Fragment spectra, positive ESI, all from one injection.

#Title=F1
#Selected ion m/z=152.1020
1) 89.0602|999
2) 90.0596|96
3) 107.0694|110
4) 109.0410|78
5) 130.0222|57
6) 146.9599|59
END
Low-mass fragments fit 107.0694 C4H11O3+. Observed at 0.5 min.

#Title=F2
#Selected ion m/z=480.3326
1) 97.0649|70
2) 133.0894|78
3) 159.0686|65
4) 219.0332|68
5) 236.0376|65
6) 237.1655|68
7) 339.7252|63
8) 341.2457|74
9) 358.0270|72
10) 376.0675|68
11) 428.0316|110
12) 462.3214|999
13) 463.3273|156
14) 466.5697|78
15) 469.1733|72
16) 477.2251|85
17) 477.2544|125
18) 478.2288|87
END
Ion C27H46NO6+, likely [M+H]+ of C27H45NO6; structure open. Class: Steroids and steroid derivatives. Confidence 0.77. Observed at 2.6 min.
Peaks: m/z 97.0649 C6H9O+ | m/z 462.3214 C27H44NO5+
Candidates for C27H45NO6 [M+H]+, with the chance of each: CC1CCC2N(C1)CC1C(C(O)CC3(O)C4CC(O)C5CC(O)CCC5(C)C4CC13O)C2(C)O: 0.29 | other: 0.71

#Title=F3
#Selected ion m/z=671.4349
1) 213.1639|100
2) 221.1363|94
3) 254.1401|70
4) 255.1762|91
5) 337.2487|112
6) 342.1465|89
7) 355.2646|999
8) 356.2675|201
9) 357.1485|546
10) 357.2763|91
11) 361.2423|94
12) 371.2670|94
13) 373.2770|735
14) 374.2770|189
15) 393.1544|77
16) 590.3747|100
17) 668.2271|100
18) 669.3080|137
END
Not annotated. Observed at 5.2 min.

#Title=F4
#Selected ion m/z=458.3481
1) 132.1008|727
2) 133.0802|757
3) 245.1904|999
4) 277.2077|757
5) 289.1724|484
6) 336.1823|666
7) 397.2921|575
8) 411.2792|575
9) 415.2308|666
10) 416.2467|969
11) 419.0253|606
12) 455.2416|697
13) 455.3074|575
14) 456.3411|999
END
Ion formula probably C28H45N2O3+. What was isolated is the M+1 isotope of that ion. Observed at 9.8 min.

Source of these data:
Organism: Homo sapiens
Mass spectrometer: maXis
Preparation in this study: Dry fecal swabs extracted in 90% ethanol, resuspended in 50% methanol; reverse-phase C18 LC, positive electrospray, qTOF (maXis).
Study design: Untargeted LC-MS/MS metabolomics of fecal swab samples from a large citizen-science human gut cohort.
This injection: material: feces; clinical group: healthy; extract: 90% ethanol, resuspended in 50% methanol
Dataset: AmericanGut3K dataset
Keywords: Fecal
